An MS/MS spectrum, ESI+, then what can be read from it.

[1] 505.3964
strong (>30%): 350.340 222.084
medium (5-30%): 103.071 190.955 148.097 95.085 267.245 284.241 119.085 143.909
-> Small ions: 148.097 C6H14NO3+, 119.085 C9H11+, 95.085 C7H11+. No formula scored well. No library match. Retention 2927 s.

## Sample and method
Organism or sample type: Mus musculus
MS platform: LTQ Orbitrap Velos
Study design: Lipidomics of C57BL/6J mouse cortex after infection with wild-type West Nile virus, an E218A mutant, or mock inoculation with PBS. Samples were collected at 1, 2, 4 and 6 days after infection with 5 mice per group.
Sample metadata: material: brain cortex; time: 2 days; method: LC-MS/MS lipidomics, positive mode, C18 150 mm; treatment: mock (PBS); strain: C57BL/6J; extract: MPLEx chloroform/methanol, lipid phase
Data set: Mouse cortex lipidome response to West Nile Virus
